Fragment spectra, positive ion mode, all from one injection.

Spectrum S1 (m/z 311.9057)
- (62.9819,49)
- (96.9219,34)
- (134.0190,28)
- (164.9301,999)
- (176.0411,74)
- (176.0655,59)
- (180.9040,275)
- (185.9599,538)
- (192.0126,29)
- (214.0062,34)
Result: Reads as inorganic or metal-containing ion. It comes off at 0.3 min.

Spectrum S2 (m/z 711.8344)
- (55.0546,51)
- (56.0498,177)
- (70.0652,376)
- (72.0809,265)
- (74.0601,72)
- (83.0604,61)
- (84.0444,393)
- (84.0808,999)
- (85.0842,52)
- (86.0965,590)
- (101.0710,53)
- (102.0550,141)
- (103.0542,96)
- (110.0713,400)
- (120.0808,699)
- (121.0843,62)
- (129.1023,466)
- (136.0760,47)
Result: Small ions: 129.1023 C6H13N2O+, 120.0808 C8H10N+, 110.0713 C5H8N3+, 103.0542 C8H7+, 102.0550 C4H8NO2+, 101.0710 C4H9N2O+, 86.0965 C5H12N+, 84.0808 C5H10N+, 84.0444 C4H6NO+, 83.0604 C4H7N2+, 74.0601 C3H8NO+, 72.0809 C4H10N+, 70.0652 C4H8N+, 56.0498 C3H6N+, 55.0546 C4H7+. Often a marker: 120.0808 (phenylalanine immonium), 110.0713 (histidine immonium), 86.0965 (leucine or isoleucine immonium); isomers are possible. No formula scored well. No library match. It comes off at 2.4 min.

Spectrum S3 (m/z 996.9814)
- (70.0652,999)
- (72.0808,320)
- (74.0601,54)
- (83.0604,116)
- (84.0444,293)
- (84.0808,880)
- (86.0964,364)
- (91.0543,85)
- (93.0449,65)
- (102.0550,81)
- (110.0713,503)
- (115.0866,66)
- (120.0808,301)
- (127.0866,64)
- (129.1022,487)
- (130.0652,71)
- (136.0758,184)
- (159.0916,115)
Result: Small ions: 159.0916 C10H11N2+, 136.0758 C8H10NO+, 130.0652 C9H8N+, 129.1022 C6H13N2O+, 127.0866 C6H11N2O+, 120.0808 C8H10N+, 115.0866 C5H11N2O+, 110.0713 C5H8N3+, 102.0550 C4H8NO2+, 93.0449 C5H5N2+, 91.0543 C7H7+, 86.0964 C5H12N+, 84.0808 C5H10N+, 84.0444 C4H6NO+, 83.0604 C4H7N2+, 74.0601 C3H8NO+, 72.0808 C4H10N+, 70.0652 C4H8N+. Often a marker: 136.0758 (tyrosine immonium), 120.0808 (phenylalanine immonium), 110.0713 (histidine immonium); isomers are possible. No formula scored well. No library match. It comes off at 2.4 min.

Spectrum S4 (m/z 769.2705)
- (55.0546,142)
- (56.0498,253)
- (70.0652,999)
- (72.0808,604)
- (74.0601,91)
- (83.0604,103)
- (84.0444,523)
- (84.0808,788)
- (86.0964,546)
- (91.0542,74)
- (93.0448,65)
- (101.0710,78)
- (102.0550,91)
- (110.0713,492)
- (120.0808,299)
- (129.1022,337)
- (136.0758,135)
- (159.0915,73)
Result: Small ions: 159.0915 C10H11N2+, 136.0758 C8H10NO+, 129.1022 C6H13N2O+, 120.0808 C8H10N+, 110.0713 C5H8N3+, 102.0550 C4H8NO2+, 101.0710 C4H9N2O+, 93.0448 C5H5N2+, 91.0542 C7H7+, 86.0964 C5H12N+, 84.0808 C5H10N+, 84.0444 C4H6NO+, 83.0604 C4H7N2+, 74.0601 C3H8NO+, 72.0808 C4H10N+, 70.0652 C4H8N+, 56.0498 C3H6N+, 55.0546 C4H7+. Often a marker: 120.0808 (phenylalanine immonium), 110.0713 (histidine immonium), 86.0964 (leucine or isoleucine immonium); isomers are possible. No formula scored well. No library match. It comes off at 2.4 min.

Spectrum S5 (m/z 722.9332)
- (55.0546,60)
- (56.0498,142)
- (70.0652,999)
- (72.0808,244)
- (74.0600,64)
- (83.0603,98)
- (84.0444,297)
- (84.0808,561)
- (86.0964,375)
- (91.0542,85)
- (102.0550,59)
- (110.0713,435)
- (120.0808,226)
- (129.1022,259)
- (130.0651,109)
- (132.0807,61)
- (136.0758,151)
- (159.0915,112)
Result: Small ions: 159.0915 C10H11N2+, 136.0758 C8H10NO+, 132.0807 C9H10N+, 130.0651 C9H8N+, 129.1022 C6H13N2O+, 120.0808 C8H10N+, 110.0713 C5H8N3+, 102.0550 C4H8NO2+, 91.0542 C7H7+, 86.0964 C5H12N+, 84.0808 C5H10N+, 84.0444 C4H6NO+, 83.0603 C4H7N2+, 74.0600 C3H8NO+, 72.0808 C4H10N+, 70.0652 C4H8N+, 56.0498 C3H6N+, 55.0546 C4H7+. Often a marker: 136.0758 (tyrosine immonium), 120.0808 (phenylalanine immonium), 110.0713 (histidine immonium); isomers are possible. No formula scored well. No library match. It comes off at 2.4 min.

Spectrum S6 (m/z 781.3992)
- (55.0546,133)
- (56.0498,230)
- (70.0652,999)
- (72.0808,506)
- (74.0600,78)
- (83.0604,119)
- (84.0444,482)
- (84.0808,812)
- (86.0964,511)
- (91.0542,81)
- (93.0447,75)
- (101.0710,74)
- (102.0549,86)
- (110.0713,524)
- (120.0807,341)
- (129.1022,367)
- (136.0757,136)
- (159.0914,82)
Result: Small ions: 159.0914 C10H11N2+, 136.0757 C8H10NO+, 129.1022 C6H13N2O+, 120.0807 C8H10N+, 110.0713 C5H8N3+, 102.0549 C4H8NO2+, 101.0710 C4H9N2O+, 93.0447 C5H5N2+, 91.0542 C7H7+, 86.0964 C5H12N+, 84.0808 C5H10N+, 84.0444 C4H6NO+, 83.0604 C4H7N2+, 74.0600 C3H8NO+, 72.0808 C4H10N+, 70.0652 C4H8N+, 56.0498 C3H6N+, 55.0546 C4H7+. Often a marker: 120.0807 (phenylalanine immonium), 110.0713 (histidine immonium), 86.0964 (leucine or isoleucine immonium); isomers are possible. No formula scored well. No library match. It comes off at 2.4 min.

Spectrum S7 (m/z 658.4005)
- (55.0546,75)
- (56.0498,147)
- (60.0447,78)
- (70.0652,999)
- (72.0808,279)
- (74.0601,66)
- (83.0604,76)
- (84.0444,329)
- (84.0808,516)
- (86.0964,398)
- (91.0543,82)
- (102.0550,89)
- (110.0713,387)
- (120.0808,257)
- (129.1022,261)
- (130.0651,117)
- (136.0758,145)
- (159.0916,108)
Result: Small ions: 159.0916 C10H11N2+, 136.0758 C8H10NO+, 130.0651 C9H8N+, 129.1022 C6H13N2O+, 120.0808 C8H10N+, 110.0713 C5H8N3+, 102.0550 C4H8NO2+, 91.0543 C7H7+, 86.0964 C5H12N+, 84.0808 C5H10N+, 84.0444 C4H6NO+, 83.0604 C4H7N2+, 74.0601 C3H8NO+, 72.0808 C4H10N+, 70.0652 C4H8N+, 60.0447 C2H6NO+, 56.0498 C3H6N+, 55.0546 C4H7+. Often a marker: 120.0808 (phenylalanine immonium), 110.0713 (histidine immonium), 86.0964 (leucine or isoleucine immonium); isomers are possible. Candidate ion formulas, none certain: C31H56N5O10+, score 0.12. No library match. It comes off at 2.4 min.

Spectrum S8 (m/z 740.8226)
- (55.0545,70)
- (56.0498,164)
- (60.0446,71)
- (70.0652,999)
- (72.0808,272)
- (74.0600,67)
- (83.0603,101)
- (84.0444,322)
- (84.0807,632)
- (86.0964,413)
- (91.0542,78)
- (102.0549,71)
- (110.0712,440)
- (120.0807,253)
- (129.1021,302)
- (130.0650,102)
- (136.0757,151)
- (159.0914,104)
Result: Small ions: 159.0914 C10H11N2+, 136.0757 C8H10NO+, 130.0650 C9H8N+, 129.1021 C6H13N2O+, 120.0807 C8H10N+, 110.0712 C5H8N3+, 102.0549 C4H8NO2+, 91.0542 C7H7+, 86.0964 C5H12N+, 84.0807 C5H10N+, 84.0444 C4H6NO+, 83.0603 C4H7N2+, 74.0600 C3H8NO+, 72.0808 C4H10N+, 70.0652 C4H8N+, 60.0446 C2H6NO+, 56.0498 C3H6N+, 55.0545 C4H7+. Often a marker: 136.0757 (tyrosine immonium), 120.0807 (phenylalanine immonium), 110.0712 (histidine immonium); isomers are possible. No formula scored well. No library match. It comes off at 2.4 min.

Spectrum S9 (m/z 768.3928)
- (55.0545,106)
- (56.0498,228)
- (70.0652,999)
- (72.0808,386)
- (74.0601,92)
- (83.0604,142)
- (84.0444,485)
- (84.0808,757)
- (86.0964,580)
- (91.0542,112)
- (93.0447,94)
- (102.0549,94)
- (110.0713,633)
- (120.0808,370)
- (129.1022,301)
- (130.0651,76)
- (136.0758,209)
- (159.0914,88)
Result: Small ions: 159.0914 C10H11N2+, 136.0758 C8H10NO+, 130.0651 C9H8N+, 129.1022 C6H13N2O+, 120.0808 C8H10N+, 110.0713 C5H8N3+, 102.0549 C4H8NO2+, 93.0447 C5H5N2+, 91.0542 C7H7+, 86.0964 C5H12N+, 84.0808 C5H10N+, 84.0444 C4H6NO+, 83.0604 C4H7N2+, 74.0601 C3H8NO+, 72.0808 C4H10N+, 70.0652 C4H8N+, 56.0498 C3H6N+, 55.0545 C4H7+. Often a marker: 136.0758 (tyrosine immonium), 120.0808 (phenylalanine immonium), 110.0713 (histidine immonium); isomers are possible. No formula scored well. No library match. It comes off at 2.4 min.

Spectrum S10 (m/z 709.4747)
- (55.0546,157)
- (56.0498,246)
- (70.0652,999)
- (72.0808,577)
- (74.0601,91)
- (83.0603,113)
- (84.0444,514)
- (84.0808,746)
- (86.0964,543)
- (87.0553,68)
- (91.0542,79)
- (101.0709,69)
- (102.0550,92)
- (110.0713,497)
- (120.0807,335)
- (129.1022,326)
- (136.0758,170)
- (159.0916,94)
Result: Small ions: 159.0916 C10H11N2+, 136.0758 C8H10NO+, 129.1022 C6H13N2O+, 120.0807 C8H10N+, 110.0713 C5H8N3+, 102.0550 C4H8NO2+, 101.0709 C4H9N2O+, 91.0542 C7H7+, 87.0553 C3H7N2O+, 86.0964 C5H12N+, 84.0808 C5H10N+, 84.0444 C4H6NO+, 83.0603 C4H7N2+, 74.0601 C3H8NO+, 72.0808 C4H10N+, 70.0652 C4H8N+, 56.0498 C3H6N+, 55.0546 C4H7+. Often a marker: 136.0758 (tyrosine immonium), 120.0807 (phenylalanine immonium), 110.0713 (histidine immonium); isomers are possible. Candidate ion formulas, none certain: C37H65N4O9+, score 0.19. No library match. It comes off at 2.4 min.

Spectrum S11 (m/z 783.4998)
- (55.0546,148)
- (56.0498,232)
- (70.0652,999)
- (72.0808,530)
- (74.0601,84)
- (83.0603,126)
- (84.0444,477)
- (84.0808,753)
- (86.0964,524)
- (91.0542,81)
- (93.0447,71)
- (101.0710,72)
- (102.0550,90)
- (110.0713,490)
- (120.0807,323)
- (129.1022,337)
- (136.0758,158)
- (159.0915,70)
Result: Small ions: 159.0915 C10H11N2+, 136.0758 C8H10NO+, 129.1022 C6H13N2O+, 120.0807 C8H10N+, 110.0713 C5H8N3+, 102.0550 C4H8NO2+, 101.0710 C4H9N2O+, 93.0447 C5H5N2+, 91.0542 C7H7+, 86.0964 C5H12N+, 84.0808 C5H10N+, 84.0444 C4H6NO+, 83.0603 C4H7N2+, 74.0601 C3H8NO+, 72.0808 C4H10N+, 70.0652 C4H8N+, 56.0498 C3H6N+, 55.0546 C4H7+. Often a marker: 136.0758 (tyrosine immonium), 120.0807 (phenylalanine immonium), 110.0713 (histidine immonium); isomers are possible. No formula scored well. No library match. It comes off at 2.4 min.

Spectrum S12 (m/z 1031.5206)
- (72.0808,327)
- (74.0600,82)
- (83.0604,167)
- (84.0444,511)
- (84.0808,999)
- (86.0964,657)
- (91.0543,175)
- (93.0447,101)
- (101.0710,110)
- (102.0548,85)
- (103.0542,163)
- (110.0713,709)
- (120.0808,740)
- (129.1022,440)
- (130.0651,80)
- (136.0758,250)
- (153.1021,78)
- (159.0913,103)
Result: Small ions: 159.0913 C10H11N2+, 153.1021 C8H13N2O+, 136.0758 C8H10NO+, 130.0651 C9H8N+, 129.1022 C6H13N2O+, 120.0808 C8H10N+, 110.0713 C5H8N3+, 103.0542 C8H7+, 102.0548 C4H8NO2+, 101.0710 C4H9N2O+, 93.0447 C5H5N2+, 91.0543 C7H7+, 86.0964 C5H12N+, 84.0808 C5H10N+, 84.0444 C4H6NO+, 83.0604 C4H7N2+, 74.0600 C3H8NO+, 72.0808 C4H10N+. Often a marker: 136.0758 (tyrosine immonium), 120.0808 (phenylalanine immonium), 110.0713 (histidine immonium); isomers are possible. No formula scored well. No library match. It comes off at 2.4 min.

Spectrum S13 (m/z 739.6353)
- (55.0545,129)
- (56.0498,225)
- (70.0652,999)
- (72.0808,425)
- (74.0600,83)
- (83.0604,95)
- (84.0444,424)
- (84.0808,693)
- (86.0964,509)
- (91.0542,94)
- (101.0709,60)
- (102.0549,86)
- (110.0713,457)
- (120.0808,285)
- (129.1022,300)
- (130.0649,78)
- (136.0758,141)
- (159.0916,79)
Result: Small ions: 159.0916 C10H11N2+, 136.0758 C8H10NO+, 130.0649 C9H8N+, 129.1022 C6H13N2O+, 120.0808 C8H10N+, 110.0713 C5H8N3+, 102.0549 C4H8NO2+, 101.0709 C4H9N2O+, 91.0542 C7H7+, 86.0964 C5H12N+, 84.0808 C5H10N+, 84.0444 C4H6NO+, 83.0604 C4H7N2+, 74.0600 C3H8NO+, 72.0808 C4H10N+, 70.0652 C4H8N+, 56.0498 C3H6N+, 55.0545 C4H7+. Often a marker: 120.0808 (phenylalanine immonium), 110.0713 (histidine immonium), 86.0964 (leucine or isoleucine immonium); isomers are possible. Candidate ion formulas, none certain: C47H83N2O4+, score 0.34. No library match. It comes off at 2.5 min.

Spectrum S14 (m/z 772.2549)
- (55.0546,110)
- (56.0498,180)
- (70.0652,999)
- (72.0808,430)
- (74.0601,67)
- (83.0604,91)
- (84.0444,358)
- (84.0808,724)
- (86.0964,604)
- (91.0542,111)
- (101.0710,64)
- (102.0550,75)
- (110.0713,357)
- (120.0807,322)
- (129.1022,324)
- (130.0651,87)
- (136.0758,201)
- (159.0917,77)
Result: Small ions: 159.0917 C10H11N2+, 136.0758 C8H10NO+, 130.0651 C9H8N+, 129.1022 C6H13N2O+, 120.0807 C8H10N+, 110.0713 C5H8N3+, 102.0550 C4H8NO2+, 101.0710 C4H9N2O+, 91.0542 C7H7+, 86.0964 C5H12N+, 84.0808 C5H10N+, 84.0444 C4H6NO+, 83.0604 C4H7N2+, 74.0601 C3H8NO+, 72.0808 C4H10N+, 70.0652 C4H8N+, 56.0498 C3H6N+, 55.0546 C4H7+. Often a marker: 136.0758 (tyrosine immonium), 120.0807 (phenylalanine immonium), 110.0713 (histidine immonium); isomers are possible. No formula scored well. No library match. It comes off at 2.5 min.

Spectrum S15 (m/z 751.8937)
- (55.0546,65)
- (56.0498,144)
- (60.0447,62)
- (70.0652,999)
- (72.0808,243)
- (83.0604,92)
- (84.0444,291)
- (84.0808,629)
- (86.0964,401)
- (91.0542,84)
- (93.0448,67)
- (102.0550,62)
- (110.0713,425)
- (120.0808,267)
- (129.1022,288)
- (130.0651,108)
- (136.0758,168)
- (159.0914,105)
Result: Small ions: 159.0914 C10H11N2+, 136.0758 C8H10NO+, 130.0651 C9H8N+, 129.1022 C6H13N2O+, 120.0808 C8H10N+, 110.0713 C5H8N3+, 102.0550 C4H8NO2+, 93.0448 C5H5N2+, 91.0542 C7H7+, 86.0964 C5H12N+, 84.0808 C5H10N+, 84.0444 C4H6NO+, 83.0604 C4H7N2+, 72.0808 C4H10N+, 70.0652 C4H8N+, 60.0447 C2H6NO+, 56.0498 C3H6N+, 55.0546 C4H7+. Often a marker: 136.0758 (tyrosine immonium), 120.0808 (phenylalanine immonium), 110.0713 (histidine immonium); isomers are possible. No formula scored well. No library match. It comes off at 2.5 min.

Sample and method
Species: Mus musculus
MS platform: Q Exactive
Preparation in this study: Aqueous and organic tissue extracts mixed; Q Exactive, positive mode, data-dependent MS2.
Method: Q Exactive, positive mode, ddMS2
Extract: aqueous and organic extracts mixed
Material: oesophagus tissue
Study: Mice GIMap Oesophagus Positive
Accession: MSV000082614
